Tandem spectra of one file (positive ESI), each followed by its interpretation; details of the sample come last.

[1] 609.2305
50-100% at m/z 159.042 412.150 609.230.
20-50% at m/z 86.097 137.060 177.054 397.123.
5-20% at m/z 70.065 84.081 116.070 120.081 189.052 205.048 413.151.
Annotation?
By mass alone: 120.081 C8H10N+, 116.070 C5H10NO2+, 86.097 C5H12N+, 84.081 C5H10N+, 70.065 C4H8N+. Observed at 3.2 min.

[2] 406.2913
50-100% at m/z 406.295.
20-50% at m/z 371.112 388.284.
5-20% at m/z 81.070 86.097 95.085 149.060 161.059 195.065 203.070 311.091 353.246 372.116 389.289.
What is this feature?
Ion C24H40NO4+, likely [M+H]+ of C24H39NO4; structure open. Confidence 0.71. Observed at 3.3 min.
Peak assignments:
  406.295 C24H40NO4+ precursor
  388.284 C24H38NO3+
  353.246 C24H33O2+
  203.070 C12H11O3+
  195.065 C10H11O4+
  161.059 C10H9O2+
  149.060 C9H9O2+
  95.085 C7H11+
  86.097 C5H12N+
  81.070 C6H9+
Chance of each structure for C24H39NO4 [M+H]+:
  CC(CCC(=O)O)C1CCC2C3NC(=O)CC4CC(O)CCC4(C)C3CCC12C 29%
  CC(CCC(=O)O)C1CCC2C3CCC4CC(O)CCC4(C)C3CC(=O)NC12C 7%
  CC(CCC(=O)O)C1CCC2C3C(=NO)CC4CC(O)CCC4(C)C3CCC12C 7%
  not listed 57%

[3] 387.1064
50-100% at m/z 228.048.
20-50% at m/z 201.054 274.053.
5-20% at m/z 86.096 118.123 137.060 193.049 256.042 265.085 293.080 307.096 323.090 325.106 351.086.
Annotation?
Precursor loses 2 H2O to 351.086, CH2O2 + H2O to 323.090. By mass alone: 118.123 C6H16NO+, 86.096 C5H12N+. Observed at 3.3 min.

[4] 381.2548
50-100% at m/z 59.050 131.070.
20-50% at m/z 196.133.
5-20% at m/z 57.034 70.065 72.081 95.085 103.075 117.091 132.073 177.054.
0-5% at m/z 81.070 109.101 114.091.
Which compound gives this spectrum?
By mass alone: 95.085 C7H11+, 72.081 C4H10N+, 70.065 C4H8N+, 59.050 C3H7O+, 57.034 C3H5O+. Observed at 3.3 min.

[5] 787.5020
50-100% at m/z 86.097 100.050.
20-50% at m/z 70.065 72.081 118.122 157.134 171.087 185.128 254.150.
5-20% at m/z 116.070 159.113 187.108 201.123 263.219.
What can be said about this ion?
By mass alone: 118.122 C6H16NO+, 116.070 C5H10NO2+, 86.097 C5H12N+, 72.081 C4H10N+, 70.065 C4H8N+. Observed at 3.3 min.

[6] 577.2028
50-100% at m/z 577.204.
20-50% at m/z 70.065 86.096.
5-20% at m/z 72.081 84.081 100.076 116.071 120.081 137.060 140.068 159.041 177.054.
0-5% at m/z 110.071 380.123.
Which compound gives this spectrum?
By mass alone: 120.081 C8H10N+, 116.071 C5H10NO2+, 86.096 C5H12N+, 84.081 C5H10N+, 72.081 C4H10N+, 70.065 C4H8N+. Observed at 3.3 min.

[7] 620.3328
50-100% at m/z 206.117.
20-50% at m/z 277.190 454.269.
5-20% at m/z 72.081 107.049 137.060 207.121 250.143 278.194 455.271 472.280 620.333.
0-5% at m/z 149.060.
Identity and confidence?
Ion C35H46N3O7+, likely [M+H]+ of C35H45N3O7; structure open. Confidence 0.70. Observed at 3.3 min.
Peak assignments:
  620.333 C35H46N3O7+ precursor
  472.280 C26H38N3O5+
  454.269 C26H36N3O4+
  277.190 C16H25N2O2+
  250.143 C14H20NO3+
  206.117 C12H16NO2+
  149.060 C9H9O2+
  137.060 C8H9O2+
  107.049 C7H7O+
  72.081 C4H10N+
Chance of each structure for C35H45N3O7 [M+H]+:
  COc1cc(CCC(=O)NCCCCN(CCCNC(=O)CCc2ccc(O)cc2)C(=O)CCc2ccc(O)cc2)ccc1O (in silico) 11%
  COc1cc(CCC(=O)N(CCCCNC(=O)CCc2ccc(O)cc2)CCCNC(=O)CCc2ccc(O)cc2)ccc1O (in silico) 3%
  not listed 86%

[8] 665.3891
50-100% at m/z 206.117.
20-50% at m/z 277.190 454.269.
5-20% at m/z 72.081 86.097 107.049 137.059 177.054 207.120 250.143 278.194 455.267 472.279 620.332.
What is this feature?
Precursor loses C2H7N to 620.332. By mass alone: 86.097 C5H12N+, 72.081 C4H10N+. Observed at 3.3 min.

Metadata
Species: Mus musculus
Mass spectrometer: Q Exactive
Run details: strain: C57BL/6N; material: feces; method: C18 UHPLC, Q Exactive, positive mode
Dataset: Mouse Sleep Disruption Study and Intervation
